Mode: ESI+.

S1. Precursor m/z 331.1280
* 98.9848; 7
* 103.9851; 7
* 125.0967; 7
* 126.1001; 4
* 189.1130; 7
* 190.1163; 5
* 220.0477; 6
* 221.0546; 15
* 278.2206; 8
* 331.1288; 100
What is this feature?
No annotation. RT = 308 s

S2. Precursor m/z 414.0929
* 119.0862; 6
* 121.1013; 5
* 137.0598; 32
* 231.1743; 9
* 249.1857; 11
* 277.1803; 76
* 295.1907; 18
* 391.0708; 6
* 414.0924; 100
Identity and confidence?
Not annotated. RT = 403 s

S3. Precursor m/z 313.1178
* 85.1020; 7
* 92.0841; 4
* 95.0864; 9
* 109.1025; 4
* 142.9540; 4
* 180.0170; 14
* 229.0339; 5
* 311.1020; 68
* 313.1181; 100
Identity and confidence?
Not annotated. RT = 392 s

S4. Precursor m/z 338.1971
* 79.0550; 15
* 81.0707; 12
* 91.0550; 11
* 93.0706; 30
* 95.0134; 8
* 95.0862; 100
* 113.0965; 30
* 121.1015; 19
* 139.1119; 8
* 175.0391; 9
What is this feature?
Best ion formula, uncertain: C18H28NO5+. (p = 0.53). RT = 290 s.
Peak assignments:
- 79.0550 C6H7+
- 81.0707 C6H9+
- 91.0550 C7H7+
- 93.0706 C7H9+
- 95.0134 C5H3O2+
- 95.0862 C7H11+
- 113.0965 C7H13O+
- 121.1015 C9H13+
- 139.1119 C9H15O+
- 175.0391 C10H7O3+

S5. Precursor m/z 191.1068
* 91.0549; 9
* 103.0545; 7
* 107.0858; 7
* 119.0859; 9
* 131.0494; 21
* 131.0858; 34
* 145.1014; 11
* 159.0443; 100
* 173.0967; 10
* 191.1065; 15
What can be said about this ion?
Composition C12H15O2+; not identified further. RT = 296 s

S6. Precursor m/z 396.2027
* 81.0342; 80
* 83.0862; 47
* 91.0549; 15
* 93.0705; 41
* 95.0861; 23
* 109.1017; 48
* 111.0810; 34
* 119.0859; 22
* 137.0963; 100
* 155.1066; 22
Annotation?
Likely formula C20H26O7 ([M+NH4]+, ion C20H30NO7+). This scan alone may not settle the call. (p = 0.89). RT = 272 s.
Peak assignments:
- 81.0342 C5H5O+
- 83.0862 C6H11+
- 91.0549 C7H7+
- 93.0705 C7H9+
- 95.0861 C7H11+
- 109.1017 C8H13+
- 111.0810 C7H11O+
- 119.0859 C9H11+
- 137.0963 C9H13O+
- 155.1066 C9H15O2+

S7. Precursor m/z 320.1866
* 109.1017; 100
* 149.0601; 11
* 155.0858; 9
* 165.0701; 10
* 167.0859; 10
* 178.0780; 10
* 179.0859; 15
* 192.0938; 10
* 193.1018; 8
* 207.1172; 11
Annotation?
Best ion formula, uncertain: C18H26NO4+. (p = 0.69). RT = 264 s.
Peak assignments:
- 109.1017 C8H13+
- 149.0601 C9H9O2+
- 155.0858 C12H11+
- 165.0701 C13H9+
- 167.0859 C13H11+
- 192.0938 C15H12+•
- 193.1018 C15H13+
- 207.1172 C16H15+

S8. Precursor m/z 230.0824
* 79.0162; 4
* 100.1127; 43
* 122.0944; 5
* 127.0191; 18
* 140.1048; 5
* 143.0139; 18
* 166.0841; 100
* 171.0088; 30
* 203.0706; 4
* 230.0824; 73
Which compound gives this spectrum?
Likely formula C8H17NO3S ([M+Na]+, ion C8H17NNaO3S+). Class: Carboxylic acids and derivatives. (p = 0.70). RT = 37 s.
Peak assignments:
- 100.1127 C6H14N+
- 122.0944 C6H13NNa+
- 127.0191 C4H8NaOS+
- 140.1048 C6H15NNaO+ (C2H2O2S lost)
- 143.0139 C4H8NaO2S+ (C4H9NO lost)
- 166.0841 C7H13NNaO2+ (CH4OS lost)
- 171.0088 C5H8NaO3S+ (C3H9N lost)
- 230.0824 C8H17NNaO3S+ (precursor)

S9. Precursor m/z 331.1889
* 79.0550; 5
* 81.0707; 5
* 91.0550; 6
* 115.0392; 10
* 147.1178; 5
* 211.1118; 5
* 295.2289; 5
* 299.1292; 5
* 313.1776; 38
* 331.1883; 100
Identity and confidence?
Best ion formula, uncertain: C18H28NaO4+. (p = 0.81). RT = 279 s.
Peak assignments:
- 79.0550 C6H7+
- 81.0707 C6H9+
- 91.0550 C7H7+
- 115.0392 C5H7O3+
- 147.1178 C11H15+
- 211.1118 C15H15O+
- 313.1776 C18H26NaO3+ (H2O lost)
- 331.1883 C18H28NaO4+ (precursor)

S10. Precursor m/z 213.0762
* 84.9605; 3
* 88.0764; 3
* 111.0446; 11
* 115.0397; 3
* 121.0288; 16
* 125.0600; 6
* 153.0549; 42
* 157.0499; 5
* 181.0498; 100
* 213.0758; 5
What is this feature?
Likely formula C10H12O5 ([M+H]+, ion C10H13O5+). (p = 0.86). RT = 200 s.
Peak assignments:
- 111.0446 C6H7O2+
- 121.0288 C7H5O2+ (C3H8O3 lost)
- 125.0600 C7H9O2+ (C3H4O3 lost)
- 153.0549 C8H9O3+ (C2H4O2 lost)
- 157.0499 C7H9O4+ (C3H4O lost)
- 181.0498 C9H9O4+ (CH4O lost)
- 213.0758 C10H13O5+ (precursor)

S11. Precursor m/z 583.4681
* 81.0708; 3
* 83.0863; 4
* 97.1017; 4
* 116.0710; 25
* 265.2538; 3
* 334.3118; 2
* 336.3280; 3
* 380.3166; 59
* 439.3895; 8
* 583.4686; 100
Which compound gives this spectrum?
Tentative formulas, best first: C33H63N2O6+, score 0.47. RT = 318 s

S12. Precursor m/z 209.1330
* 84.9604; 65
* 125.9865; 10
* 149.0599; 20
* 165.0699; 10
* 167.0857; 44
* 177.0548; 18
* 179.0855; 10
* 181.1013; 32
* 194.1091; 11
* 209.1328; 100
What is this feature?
Best ion formula, uncertain: C16H17+. RT = 328 s

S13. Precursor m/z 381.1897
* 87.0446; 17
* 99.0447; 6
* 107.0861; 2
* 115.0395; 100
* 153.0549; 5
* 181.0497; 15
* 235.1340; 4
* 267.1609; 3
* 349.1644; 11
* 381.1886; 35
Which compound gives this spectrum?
Losses from the precursor: CH4O to 349.1644. RT = 268 s

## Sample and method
Species: Stachytarpheta cayennensis
Instrument: Q Exactive
Sample metadata: method: C18 reverse phase, positive mode, Q Exactive; material: plant; latitude and longitude as deposited: 21.64 N, 158.07 W; extract: methanol-water (4:1)
Study: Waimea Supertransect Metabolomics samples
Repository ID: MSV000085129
